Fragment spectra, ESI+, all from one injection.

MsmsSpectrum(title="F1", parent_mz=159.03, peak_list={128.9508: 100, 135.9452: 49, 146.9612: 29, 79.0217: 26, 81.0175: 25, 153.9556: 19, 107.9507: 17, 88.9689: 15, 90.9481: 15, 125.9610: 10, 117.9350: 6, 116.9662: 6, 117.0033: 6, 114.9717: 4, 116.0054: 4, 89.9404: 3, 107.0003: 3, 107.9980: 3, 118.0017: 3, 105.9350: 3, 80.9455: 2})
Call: Reads as inorganic or metal-containing ion. Estimated probability 0.80. It comes off at 2.6 min.

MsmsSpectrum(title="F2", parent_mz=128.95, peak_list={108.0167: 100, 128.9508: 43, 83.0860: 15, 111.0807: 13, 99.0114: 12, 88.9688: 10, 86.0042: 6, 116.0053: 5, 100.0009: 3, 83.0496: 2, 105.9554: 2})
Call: Formula: undetermined. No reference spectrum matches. It comes off at 2.6 min.

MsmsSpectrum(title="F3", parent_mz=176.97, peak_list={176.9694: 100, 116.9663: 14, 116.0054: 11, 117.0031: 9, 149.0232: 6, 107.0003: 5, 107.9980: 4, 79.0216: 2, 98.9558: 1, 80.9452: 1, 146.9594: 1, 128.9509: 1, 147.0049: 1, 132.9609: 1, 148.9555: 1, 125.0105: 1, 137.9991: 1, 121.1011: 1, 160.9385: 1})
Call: Reads as inorganic or metal-containing ion. A better scan would help confirm this. Estimated probability 0.78. It comes off at 2.7 min.

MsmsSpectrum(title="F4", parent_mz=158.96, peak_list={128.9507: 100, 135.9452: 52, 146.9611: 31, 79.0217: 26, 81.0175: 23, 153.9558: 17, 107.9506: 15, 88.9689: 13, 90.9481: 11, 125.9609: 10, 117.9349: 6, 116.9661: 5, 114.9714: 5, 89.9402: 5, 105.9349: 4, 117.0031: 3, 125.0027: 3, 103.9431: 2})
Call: Reads as inorganic or metal-containing ion. Estimated probability 0.80. It comes off at 2.7 min.

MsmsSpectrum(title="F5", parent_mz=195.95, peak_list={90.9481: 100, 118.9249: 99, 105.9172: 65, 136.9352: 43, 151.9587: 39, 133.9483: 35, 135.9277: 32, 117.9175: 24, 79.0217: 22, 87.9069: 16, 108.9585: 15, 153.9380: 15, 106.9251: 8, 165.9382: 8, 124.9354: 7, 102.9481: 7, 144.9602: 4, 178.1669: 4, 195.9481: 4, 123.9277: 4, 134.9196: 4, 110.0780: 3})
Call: Reads as inorganic or metal-containing ion. Estimated probability 0.80. It comes off at 2.7 min.

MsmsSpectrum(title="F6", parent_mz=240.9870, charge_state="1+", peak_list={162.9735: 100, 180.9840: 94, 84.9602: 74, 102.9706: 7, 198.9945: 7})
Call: Reads as inorganic or metal-containing ion. Estimated probability 0.80. It comes off at 2.7 min.

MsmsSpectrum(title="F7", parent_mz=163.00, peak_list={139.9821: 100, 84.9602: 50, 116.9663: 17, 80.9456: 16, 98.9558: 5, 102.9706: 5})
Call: Reads as inorganic or metal-containing ion. Estimated probability 0.80. It comes off at 2.7 min.

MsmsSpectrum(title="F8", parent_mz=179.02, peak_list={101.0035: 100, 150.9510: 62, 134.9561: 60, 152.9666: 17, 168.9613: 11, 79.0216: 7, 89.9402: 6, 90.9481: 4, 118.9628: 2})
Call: Reads as inorganic or metal-containing ion. Estimated probability 0.80. It comes off at 2.7 min.

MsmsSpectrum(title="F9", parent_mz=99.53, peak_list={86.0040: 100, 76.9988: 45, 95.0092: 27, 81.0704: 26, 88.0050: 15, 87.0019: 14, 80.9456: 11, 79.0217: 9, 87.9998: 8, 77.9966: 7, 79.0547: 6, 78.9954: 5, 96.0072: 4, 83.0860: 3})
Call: Formula: undetermined. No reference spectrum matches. It comes off at 2.7 min.

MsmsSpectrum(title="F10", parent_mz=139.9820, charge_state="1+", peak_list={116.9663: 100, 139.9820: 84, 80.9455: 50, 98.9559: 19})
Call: Reads as inorganic or metal-containing ion. Estimated probability 0.80. It comes off at 2.7 min.

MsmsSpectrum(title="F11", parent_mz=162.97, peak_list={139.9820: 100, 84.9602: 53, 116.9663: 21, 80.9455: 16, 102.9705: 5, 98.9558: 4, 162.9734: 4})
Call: Reads as inorganic or metal-containing ion. Estimated probability 0.80. It comes off at 2.7 min.

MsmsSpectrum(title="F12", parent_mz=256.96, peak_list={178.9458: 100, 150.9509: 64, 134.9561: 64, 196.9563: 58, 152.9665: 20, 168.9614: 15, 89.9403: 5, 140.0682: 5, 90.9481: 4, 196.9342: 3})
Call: Reads as inorganic or metal-containing ion. Estimated probability 0.80. It comes off at 2.7 min.

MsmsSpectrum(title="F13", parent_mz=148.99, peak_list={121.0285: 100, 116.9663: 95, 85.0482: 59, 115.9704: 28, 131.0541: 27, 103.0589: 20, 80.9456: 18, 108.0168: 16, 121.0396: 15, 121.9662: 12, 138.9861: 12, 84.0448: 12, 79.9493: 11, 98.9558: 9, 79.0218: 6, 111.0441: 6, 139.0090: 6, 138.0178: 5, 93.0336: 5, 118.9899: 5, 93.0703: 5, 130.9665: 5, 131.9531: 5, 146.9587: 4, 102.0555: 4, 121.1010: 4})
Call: Formula: undetermined. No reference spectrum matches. It comes off at 2.7 min.

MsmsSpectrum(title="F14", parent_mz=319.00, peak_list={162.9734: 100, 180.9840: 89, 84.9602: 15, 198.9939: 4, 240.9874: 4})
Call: Reads as inorganic or metal-containing ion. Estimated probability 0.80. It comes off at 2.7 min.

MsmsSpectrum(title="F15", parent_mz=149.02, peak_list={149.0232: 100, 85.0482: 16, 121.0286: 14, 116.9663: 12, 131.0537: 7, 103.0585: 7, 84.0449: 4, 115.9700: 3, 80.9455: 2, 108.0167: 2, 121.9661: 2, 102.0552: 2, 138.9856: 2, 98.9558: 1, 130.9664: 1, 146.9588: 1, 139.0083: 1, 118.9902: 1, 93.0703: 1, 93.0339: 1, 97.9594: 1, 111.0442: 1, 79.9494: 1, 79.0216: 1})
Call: Small ions: 93.0339 C6H5O+. Formula: undetermined. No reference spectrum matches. It comes off at 2.7 min.

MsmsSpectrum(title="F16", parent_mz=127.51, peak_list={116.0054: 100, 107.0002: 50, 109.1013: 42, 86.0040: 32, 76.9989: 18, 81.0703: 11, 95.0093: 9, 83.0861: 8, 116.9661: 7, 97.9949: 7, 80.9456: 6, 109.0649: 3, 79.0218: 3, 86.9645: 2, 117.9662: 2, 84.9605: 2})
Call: Formula: undetermined. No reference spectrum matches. It comes off at 2.7 min.

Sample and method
MS platform: Q Exactive
Preparation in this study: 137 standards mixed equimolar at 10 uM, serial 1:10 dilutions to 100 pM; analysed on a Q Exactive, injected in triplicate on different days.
Method: Q Exactive
Dose: 10 uM
Material: mixture of 137 standard compounds
Run type: standard
Title: 137 Standarts QE No Background
Tags: Calibration Curve, 137 Standards
